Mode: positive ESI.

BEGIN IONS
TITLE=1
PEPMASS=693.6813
100.1134 4 C6H14N+
364.3589 4
381.3807 18 C24H49N2O+
394.4070 4
411.4299 20 C26H55N2O+
423.3604 9
675.6713 100 C44H87N2O2+
693.6818 46 C44H89N2O3+ (precursor)
END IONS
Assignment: Best ion formula, uncertain: C44H89N2O3+. Confidence 0.68. Elutes at 10.9 min.

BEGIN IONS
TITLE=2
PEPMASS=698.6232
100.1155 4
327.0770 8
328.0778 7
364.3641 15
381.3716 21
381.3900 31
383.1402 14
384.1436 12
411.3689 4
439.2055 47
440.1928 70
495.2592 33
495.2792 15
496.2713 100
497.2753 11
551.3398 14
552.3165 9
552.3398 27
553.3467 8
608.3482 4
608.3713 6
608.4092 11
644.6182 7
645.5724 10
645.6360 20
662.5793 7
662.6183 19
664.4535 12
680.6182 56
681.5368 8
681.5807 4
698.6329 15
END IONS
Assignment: Best ion formula, uncertain: C42H84NO6+. A better scan would help confirm this. Much of the strong signal is not assigned to this ion. Elutes at 10.9 min.

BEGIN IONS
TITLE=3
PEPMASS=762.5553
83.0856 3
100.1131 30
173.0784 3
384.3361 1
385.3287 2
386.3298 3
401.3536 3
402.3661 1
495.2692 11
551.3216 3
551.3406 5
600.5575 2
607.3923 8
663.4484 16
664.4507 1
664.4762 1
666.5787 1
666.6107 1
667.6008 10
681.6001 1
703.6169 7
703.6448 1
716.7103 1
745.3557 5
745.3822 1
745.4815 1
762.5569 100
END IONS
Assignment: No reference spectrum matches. No formula scored well. Fragments with one fitting formula: 100.1131 C6H14N+, 83.0856 C6H11+. Elutes at 10.9 min.

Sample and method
Instrument: TripleTOF 5600
Sample: method: positive mode, TripleTOF 5600; run type: pooled QC
Project: Nitrogen deposition soil samples
Repository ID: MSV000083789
